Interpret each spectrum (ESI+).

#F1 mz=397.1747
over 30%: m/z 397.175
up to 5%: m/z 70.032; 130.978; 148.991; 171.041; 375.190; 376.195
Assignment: Ion formula probably C20H26N2NaO5+. This scan alone may not settle the call. Observed at 4.6 min.

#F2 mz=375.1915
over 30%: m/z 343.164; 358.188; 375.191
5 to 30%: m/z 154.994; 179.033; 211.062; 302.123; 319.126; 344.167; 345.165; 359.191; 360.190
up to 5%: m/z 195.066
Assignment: Ion formula probably C20H27N2O5+. This ion alone may not settle the call. Observed at 4.7 min.

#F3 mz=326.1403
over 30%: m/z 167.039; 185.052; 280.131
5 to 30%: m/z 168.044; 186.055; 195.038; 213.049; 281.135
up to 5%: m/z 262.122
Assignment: Ion formula probably C19H20NO4+. Some main peaks are unassigned, so the spectrum may be mixed. Observed at 4.7 min.

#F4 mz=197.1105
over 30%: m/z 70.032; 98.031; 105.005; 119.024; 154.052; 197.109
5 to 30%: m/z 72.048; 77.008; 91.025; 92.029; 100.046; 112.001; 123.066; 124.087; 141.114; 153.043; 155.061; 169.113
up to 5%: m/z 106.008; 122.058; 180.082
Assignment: No confident match or formula. Observed at 4.7 min.

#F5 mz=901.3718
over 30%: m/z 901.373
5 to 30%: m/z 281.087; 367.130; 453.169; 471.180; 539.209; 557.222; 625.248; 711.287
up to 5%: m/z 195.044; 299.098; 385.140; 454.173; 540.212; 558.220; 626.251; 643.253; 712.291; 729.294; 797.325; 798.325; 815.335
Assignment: [M+Na]+ of C40H62O21, probably CC(O)CC(=O)OC(C)CC(=O)OC(C)CC(=O)OC(C)CC(=O)OC(C)CC(=O)OC(C)CC(=O)OC(C)CC(=O)OC(C)CC(=O)OC(C)CC(=O)OC(C)CC(=O)O. (p = 0.74). Observed at 4.7 min.
Peak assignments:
  901.373 precursor
  815.335 C38H55O19+ (C2H7NaO2 lost)
  797.325 C38H53O18+
  539.209 C24H36NaO12+
  471.180 C29H27O6+
  453.169 C29H25O5+
  299.098 C10H19O10+
  281.087 C10H17O9+
  195.044 C13H7O2+
Possible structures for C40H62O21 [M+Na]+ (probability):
  CC(O)CC(=O)OC(C)CC(=O)OC(C)CC(=O)OC(C)CC(=O)OC(C)CC(=O)OC(C)CC(=O)OC(C)CC(=O)OC(C)CC(=O)OC(C)CC(=O)OC(C)CC(=O)O (0.74)
  something else (0.26)

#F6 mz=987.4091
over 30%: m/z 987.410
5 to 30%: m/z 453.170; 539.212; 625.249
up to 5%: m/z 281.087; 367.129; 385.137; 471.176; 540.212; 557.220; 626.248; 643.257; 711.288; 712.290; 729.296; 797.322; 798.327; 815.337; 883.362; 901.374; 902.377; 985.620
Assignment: Ion C44H68NaO23+, likely [M+Na]+ of C44H68O23; structure open. This scan alone may not settle the call. (p = 0.76). Observed at 4.9 min.
Peak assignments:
  987.410 precursor
  883.362 C42H59O20+
  798.327 C36H55NaO18+•
  712.290 C32H49NaO16+•
  711.288 C25H52NaO21+
  625.249 C30H41O14+
  557.220 C24H38NaO13+
  453.170 C29H25O5+
  281.087 C10H17O9+
Possible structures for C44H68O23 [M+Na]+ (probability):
  CC(O)CC(=O)OC(C)CC(=O)OC(C)CC(=O)OC(C)CC(=O)OC(C)CC(=O)OC(C)CC(=O)OC(C)CC(=O)OC(C)CC(=O)OC(C)CC(=O)OC(C)CC(=O)OC(C)CC(=O)O (in silico) (0.11)
  something else (0.89)

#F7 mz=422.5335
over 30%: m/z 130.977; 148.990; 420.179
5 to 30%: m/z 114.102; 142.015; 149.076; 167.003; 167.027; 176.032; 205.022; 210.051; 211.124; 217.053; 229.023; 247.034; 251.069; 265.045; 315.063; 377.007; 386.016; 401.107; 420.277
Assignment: Reads as inorganic or metal-containing ion. This scan alone may not settle the call. (p = 0.78). Observed at 4.9 min.

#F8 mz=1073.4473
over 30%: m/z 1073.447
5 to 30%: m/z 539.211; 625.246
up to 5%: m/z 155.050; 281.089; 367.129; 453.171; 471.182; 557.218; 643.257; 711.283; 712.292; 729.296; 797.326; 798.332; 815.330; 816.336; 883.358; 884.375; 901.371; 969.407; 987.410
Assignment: Ion C48H74NaO25+, likely [M+Na]+ of C48H74O25; structure open. (p = 0.85). Observed at 5.0 min.
Peak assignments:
  1073.447 precursor
  901.371 C42H61O21+
  884.375 C35H64O25+•
  815.330 C36H56NaO19+
  797.326 C29H58NaO23+
  711.283 C32H48NaO16+
  643.257 C28H44NaO15+
  625.246 C28H42NaO14+
  471.182 C20H32NaO11+
  453.171 C29H25O5+
Possible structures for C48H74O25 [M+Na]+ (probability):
  CC(O)CC(=O)OC(C)CC(=O)OC(C)CC(=O)OC(C)CC(=O)OC(C)CC(=O)OC(C)CC(=O)OC(C)CC(=O)OC(C)CC(=O)OC(C)CC(=O)OC(C)CC(=O)OC(C)CC(=O)OC(C)CC(=O)O (in silico) (0.15)
  something else (0.85)

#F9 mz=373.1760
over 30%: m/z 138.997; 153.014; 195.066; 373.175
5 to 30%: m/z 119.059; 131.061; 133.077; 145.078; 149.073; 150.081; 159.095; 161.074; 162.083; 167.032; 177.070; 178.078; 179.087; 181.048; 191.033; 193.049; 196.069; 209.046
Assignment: Ion formula probably C20H25N2O5+. This ion alone may not settle the call. Observed at 5.7 min.

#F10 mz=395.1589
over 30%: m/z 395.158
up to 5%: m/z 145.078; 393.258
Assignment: Ion formula probably C20H24N2NaO5+. This scan alone may not settle the call. Observed at 5.7 min.

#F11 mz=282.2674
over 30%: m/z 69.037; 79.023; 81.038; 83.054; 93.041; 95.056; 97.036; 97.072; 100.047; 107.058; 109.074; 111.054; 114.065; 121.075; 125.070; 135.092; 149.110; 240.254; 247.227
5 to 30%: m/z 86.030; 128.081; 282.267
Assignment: No annotation. Observed at 6.0 min.

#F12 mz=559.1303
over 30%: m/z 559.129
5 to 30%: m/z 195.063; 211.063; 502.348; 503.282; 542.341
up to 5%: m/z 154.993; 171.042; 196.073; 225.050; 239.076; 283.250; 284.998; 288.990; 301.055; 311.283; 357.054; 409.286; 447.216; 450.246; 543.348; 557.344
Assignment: Ion formula probably C26H25ClN6NaO3S+. This scan alone may not settle the call. Observed at 6.2 min.

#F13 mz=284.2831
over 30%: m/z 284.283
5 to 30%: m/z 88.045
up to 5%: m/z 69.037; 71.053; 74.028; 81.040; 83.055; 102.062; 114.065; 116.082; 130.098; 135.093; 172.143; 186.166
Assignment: Not annotated. Observed at 6.3 min.

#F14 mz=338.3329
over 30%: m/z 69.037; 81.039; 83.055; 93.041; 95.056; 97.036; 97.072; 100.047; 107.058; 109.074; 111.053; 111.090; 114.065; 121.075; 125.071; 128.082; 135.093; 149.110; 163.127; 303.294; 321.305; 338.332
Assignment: Losses from the precursor: NH3 to 321.305. Fragments with one fitting formula: 128.082 C5H10N3O+, 125.071 C6H9N2O+. Observed at 6.8 min.

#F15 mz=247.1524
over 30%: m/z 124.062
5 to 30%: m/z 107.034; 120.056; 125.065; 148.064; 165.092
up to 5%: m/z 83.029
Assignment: Fragments with one fitting formula: 107.034 C3H7O4+. Observed at 7.0 min.

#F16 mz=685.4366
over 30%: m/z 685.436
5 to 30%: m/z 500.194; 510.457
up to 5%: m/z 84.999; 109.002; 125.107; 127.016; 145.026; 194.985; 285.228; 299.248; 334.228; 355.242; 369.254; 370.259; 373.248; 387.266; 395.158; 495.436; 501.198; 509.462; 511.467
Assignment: Ion formula probably C37H67O7P2+. This scan alone may not settle the call. Observed at 7.0 min.

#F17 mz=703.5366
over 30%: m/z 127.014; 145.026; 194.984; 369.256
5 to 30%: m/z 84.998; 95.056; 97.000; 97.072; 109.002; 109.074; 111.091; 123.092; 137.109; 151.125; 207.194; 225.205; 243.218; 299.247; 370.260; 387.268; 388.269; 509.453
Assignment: Fragments with one fitting formula: 123.092 C7H11N2+. Observed at 7.2 min.

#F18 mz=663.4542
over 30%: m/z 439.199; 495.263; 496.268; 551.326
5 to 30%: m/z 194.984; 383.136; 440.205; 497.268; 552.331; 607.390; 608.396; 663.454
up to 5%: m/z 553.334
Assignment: Ion formula C42H64O4P+; adduct and structure open. This scan alone may not settle the call. Observed at 7.3 min.

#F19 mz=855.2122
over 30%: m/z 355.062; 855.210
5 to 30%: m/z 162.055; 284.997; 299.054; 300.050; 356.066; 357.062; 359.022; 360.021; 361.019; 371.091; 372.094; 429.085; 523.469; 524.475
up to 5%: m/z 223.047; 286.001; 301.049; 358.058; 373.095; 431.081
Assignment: Ion formula probably C42H40NaO18+. This scan alone may not settle the call. Observed at 7.6 min.

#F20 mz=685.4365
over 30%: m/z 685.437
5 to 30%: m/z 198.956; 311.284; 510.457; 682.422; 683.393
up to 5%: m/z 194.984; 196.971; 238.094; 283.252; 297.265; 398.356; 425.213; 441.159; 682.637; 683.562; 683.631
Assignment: Ion formula C42H63NaO4P+; adduct and structure open. This ion alone may not settle the call. Observed at 7.9 min.

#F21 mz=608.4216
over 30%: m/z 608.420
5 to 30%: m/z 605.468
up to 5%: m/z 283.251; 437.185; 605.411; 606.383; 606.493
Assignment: Ion formula probably C31H64NO6P2+. This scan alone may not settle the call. Observed at 7.9 min.

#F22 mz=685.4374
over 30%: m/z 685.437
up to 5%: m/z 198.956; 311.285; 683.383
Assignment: Ion formula C42H63NaO4P+; adduct and structure open. This ion alone may not settle the call. Observed at 8.2 min.

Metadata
Organism: Bacillus sp.
MS platform: impact HD
Study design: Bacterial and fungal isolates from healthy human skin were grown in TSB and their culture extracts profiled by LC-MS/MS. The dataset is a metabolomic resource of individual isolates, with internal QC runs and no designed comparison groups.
Material: culture extract of skin isolate
Medium: TSB
Setting: human skin isolate
Extract: SPE HLB, 100% MeOH elution
Project: Human Skin Microbiome Isolates
Keywords: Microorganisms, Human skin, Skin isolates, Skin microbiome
